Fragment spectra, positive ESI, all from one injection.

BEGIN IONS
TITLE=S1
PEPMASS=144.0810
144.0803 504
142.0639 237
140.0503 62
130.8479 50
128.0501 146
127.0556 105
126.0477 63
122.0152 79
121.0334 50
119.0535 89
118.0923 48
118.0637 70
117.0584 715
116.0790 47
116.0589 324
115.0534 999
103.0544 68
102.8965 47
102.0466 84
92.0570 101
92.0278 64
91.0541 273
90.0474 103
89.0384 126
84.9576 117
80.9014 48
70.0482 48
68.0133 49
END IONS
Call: Ion formula C10H10N+; adduct and structure open. A better scan would help confirm this. Observed at 1.2 min.

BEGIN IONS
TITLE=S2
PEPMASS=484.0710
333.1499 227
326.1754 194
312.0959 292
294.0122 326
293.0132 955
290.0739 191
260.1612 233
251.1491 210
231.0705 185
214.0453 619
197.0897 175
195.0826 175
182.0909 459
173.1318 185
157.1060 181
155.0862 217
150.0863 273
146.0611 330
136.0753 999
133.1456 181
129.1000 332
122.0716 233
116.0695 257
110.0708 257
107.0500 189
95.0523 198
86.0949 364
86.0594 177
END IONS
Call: Low-mass fragments fit 173.1318 C13H17+, 155.0862 C12H11+, 110.0708 C5H8N3+, 86.0594 C4H8NO+. No confident formula. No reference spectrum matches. Observed at 2.7 min.

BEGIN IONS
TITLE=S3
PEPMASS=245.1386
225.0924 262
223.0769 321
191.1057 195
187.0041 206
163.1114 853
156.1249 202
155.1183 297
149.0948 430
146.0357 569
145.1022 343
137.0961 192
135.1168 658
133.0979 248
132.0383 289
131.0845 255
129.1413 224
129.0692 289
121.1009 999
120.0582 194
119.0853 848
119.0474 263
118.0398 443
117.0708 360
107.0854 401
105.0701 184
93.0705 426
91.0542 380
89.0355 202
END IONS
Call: Tentative composition C12H21O5+. Observed at 3.0 min.

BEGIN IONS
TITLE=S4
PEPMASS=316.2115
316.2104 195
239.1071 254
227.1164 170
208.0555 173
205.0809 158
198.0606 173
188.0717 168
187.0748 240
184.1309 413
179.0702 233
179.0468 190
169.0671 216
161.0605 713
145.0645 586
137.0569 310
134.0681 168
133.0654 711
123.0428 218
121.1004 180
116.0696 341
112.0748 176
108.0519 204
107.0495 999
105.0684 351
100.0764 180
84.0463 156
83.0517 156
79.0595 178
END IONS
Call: Low-mass fragments fit 121.1004 C9H13+, 116.0696 C5H10NO2+, 107.0495 C7H7O+, 100.0764 C5H10NO+. No confident formula. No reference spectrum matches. Observed at 3.6 min.

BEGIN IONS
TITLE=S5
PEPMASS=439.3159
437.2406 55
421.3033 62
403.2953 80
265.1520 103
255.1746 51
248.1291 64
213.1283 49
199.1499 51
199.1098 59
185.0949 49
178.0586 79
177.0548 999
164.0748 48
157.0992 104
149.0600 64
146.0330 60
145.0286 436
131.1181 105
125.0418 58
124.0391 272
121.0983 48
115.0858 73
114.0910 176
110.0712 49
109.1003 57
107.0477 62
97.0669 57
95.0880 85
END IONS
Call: Low-mass fragments fit 131.1181 C6H15N2O+, 115.0858 C5H11N2O+, 109.1003 C8H13+. No confident formula. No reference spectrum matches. Observed at 4.0 min.

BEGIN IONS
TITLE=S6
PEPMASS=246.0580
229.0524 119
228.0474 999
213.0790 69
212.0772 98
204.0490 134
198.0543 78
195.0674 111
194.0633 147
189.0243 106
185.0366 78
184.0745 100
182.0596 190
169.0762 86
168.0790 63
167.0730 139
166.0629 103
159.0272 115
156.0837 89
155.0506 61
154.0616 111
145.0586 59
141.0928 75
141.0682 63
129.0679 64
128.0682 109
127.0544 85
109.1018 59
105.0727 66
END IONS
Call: Likely formula C13H11NO2S ([M+H]+, ion C13H12NO2S+). Observed at 4.2 min.
Peak assignments: 228.0474 = C13H10NOS+ (loss of H2O); 198.0543 = C12H8NO2+ (loss of CH4S); 195.0674 = C13H9NO+•; 189.0243 = C10H7NOS+•; 184.0745 = C12H10NO+ (loss of CH2OS); 182.0596 = C12H8NO+ (loss of CH4OS); 167.0730 = C12H9N+•; 127.0544 = C10H7+
Possible structures for C13H11NO2S [M+H]+ (probability): 2-(2-sulfanylanilino)benzoic acid, O=C(O)c1ccccc1Nc1ccccc1S (0.16); 2-(3-sulfanylanilino)benzoic acid, O=C(O)c1ccccc1Nc1cccc(S)c1 (0.07); 2-(2-aminophenyl)sulfanylbenzoic acid, Nc1ccccc1Sc1ccccc1C(=O)O (0.05); something else (0.72)

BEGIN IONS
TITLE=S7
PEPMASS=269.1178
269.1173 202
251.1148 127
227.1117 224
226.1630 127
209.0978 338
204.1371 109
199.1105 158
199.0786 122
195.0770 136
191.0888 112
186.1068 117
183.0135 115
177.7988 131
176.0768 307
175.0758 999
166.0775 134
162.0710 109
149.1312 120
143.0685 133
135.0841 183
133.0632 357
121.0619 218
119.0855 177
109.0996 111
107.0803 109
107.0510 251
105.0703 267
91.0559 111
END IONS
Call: Tentative composition C17H17O3+. Some main peaks are unassigned, so the spectrum may be mixed. Observed at 4.4 min.

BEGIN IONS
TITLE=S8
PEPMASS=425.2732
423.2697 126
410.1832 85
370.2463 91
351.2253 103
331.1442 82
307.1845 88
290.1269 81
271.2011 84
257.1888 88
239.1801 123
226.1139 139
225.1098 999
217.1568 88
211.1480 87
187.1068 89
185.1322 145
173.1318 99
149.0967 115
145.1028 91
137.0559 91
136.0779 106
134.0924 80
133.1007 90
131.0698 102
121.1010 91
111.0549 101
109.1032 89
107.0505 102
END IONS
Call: Low-mass fragments fit 173.1318 C13H17+, 149.0967 C10H13O+, 133.1007 C10H13+, 121.1010 C9H13+, 111.0549 C5H7N2O+. No confident formula. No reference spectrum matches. Observed at 4.4 min.

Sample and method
Organism or sample type: Mus musculus
Acquired on: maXis
Sample metadata: treatment stage: Post-treatment; treatment: drinking water only (control); material: feces; method: C18 reverse phase, positive ESI LC-MS/MS; time: day after treatment: d13
